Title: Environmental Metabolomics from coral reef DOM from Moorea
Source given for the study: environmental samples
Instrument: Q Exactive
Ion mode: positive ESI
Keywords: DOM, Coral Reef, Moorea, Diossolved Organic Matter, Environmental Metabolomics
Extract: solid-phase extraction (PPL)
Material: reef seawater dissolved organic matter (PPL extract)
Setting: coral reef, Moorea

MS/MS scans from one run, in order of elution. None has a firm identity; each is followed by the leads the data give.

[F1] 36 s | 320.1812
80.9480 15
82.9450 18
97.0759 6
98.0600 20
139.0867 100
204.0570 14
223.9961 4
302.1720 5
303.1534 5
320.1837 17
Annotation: Fragments with one fitting formula: 139.0867 C7H11N2O+, 98.0600 C5H8NO+, 97.0759 C5H9N2+.

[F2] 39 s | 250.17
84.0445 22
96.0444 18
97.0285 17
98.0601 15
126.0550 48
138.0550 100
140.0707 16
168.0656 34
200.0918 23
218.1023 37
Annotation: No annotation.

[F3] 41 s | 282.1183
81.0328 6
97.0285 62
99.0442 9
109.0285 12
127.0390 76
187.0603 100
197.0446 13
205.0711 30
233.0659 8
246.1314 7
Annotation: Fragments with one fitting formula: 99.0442 C5H7O2+.

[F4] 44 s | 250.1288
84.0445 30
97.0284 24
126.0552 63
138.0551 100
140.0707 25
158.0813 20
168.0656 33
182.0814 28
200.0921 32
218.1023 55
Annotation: Fragments with one fitting formula: 158.0813 C7H12NO3+, 84.0445 C4H6NO+.

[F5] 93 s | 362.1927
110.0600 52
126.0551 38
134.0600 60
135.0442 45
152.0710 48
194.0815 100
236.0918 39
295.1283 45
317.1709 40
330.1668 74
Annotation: Fragments with one fitting formula: 152.0710 C8H10NO2+, 126.0551 C6H8NO2+, 110.0600 C6H8NO+.

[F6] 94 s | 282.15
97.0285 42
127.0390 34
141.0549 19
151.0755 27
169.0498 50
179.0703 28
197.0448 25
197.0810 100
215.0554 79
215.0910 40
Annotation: Fragments with one fitting formula: 151.0755 C9H11O2+, 97.0285 C5H5O2+.

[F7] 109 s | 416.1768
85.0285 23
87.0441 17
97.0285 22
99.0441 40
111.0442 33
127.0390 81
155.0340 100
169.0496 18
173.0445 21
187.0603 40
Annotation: Fragments with one fitting formula: 173.0445 C7H9O5+, 169.0496 C8H9O4+, 155.0340 C7H7O4+, 127.0390 C6H7O3+, 111.0442 C6H7O2+, 99.0441 C5H7O2+, 97.0285 C5H5O2+, 87.0441 C4H7O2+, 85.0285 C4H5O2+.

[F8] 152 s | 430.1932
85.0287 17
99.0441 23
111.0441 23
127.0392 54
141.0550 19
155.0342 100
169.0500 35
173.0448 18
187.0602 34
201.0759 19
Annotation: Fragments with one fitting formula: 173.0448 C7H9O5+, 169.0500 C8H9O4+, 155.0342 C7H7O4+, 141.0550 C7H9O3+, 127.0392 C6H7O3+, 111.0441 C6H7O2+, 99.0441 C5H7O2+, 85.0287 C4H5O2+.

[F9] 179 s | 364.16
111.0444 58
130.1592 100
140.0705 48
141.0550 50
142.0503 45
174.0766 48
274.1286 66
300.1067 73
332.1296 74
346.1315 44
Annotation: Fragments with one fitting formula: 174.0766 C7H12NO4+, 142.0503 C6H8NO3+, 141.0550 C7H9O3+, 140.0705 C7H10NO2+, 130.1592 C8H20N+, 111.0444 C6H7O2+.

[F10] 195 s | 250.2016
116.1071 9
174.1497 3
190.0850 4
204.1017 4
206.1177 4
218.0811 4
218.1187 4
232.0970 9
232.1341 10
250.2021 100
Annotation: Fragments with one fitting formula: 116.1071 C6H14NO+.

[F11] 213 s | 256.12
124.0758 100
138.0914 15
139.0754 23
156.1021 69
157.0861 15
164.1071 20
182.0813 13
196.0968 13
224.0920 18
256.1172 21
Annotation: Fragments with one fitting formula: 164.1071 C10H14NO+, 157.0861 C8H13O3+, 156.1021 C8H14NO2+, 139.0754 C8H11O2+, 138.0914 C8H12NO+, 124.0758 C7H10NO+.

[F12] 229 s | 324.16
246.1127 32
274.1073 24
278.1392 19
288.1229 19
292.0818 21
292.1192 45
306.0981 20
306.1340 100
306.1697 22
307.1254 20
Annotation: No annotation.

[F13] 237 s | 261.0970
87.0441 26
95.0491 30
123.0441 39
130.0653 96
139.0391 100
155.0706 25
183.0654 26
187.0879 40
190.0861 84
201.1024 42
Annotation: Fragments with one fitting formula: 155.0706 C8H11O3+, 139.0391 C7H7O3+, 130.0653 C9H8N+, 123.0441 C7H7O2+, 95.0491 C6H7O+, 87.0441 C4H7O2+.

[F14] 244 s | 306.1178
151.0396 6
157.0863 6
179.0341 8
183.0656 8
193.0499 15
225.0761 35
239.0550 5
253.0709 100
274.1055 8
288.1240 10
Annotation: Fragments with one fitting formula: 157.0863 C8H13O3+.

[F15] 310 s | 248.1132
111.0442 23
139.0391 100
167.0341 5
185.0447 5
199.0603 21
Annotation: Fragments with one fitting formula: 111.0442 C6H7O2+.

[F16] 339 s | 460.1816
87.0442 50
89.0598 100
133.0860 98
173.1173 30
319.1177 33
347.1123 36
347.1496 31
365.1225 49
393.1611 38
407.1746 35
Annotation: Fragments with one fitting formula: 173.1173 C9H17O3+, 133.0860 C6H13O3+, 89.0598 C4H9O2+, 87.0442 C4H7O2+.

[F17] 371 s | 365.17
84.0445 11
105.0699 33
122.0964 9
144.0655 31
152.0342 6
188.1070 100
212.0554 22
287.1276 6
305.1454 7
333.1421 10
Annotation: Fragments with one fitting formula: 144.0655 C6H10NO3+, 122.0964 C8H12N+, 105.0699 C8H9+, 84.0445 C4H6NO+.

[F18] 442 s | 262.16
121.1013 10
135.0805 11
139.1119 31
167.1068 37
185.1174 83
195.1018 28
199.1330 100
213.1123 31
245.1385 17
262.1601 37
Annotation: Fragments with one fitting formula: 139.1119 C9H15O+.

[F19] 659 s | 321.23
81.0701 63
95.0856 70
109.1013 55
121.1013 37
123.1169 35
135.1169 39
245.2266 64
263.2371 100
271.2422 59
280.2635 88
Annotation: Fragments with one fitting formula: 135.1169 C10H15+, 123.1169 C9H15+, 121.1013 C9H13+, 109.1013 C8H13+, 95.0856 C7H11+, 81.0701 C6H9+.

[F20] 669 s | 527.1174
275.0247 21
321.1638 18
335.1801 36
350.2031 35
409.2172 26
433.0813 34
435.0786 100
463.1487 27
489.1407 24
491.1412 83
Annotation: Unassigned.

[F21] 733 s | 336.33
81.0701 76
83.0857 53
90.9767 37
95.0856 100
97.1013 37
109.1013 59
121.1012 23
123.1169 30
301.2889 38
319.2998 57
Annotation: Fragments with one fitting formula: 123.1169 C9H15+, 121.1012 C9H13+, 109.1013 C8H13+, 97.1013 C7H13+, 95.0856 C7H11+, 83.0857 C6H11+, 81.0701 C6H9+.

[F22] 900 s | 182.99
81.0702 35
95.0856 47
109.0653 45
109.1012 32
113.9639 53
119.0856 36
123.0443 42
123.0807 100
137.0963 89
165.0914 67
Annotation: Likely inorganic or metal-containing ion. This scan alone may not settle the call. (p = 0.78)
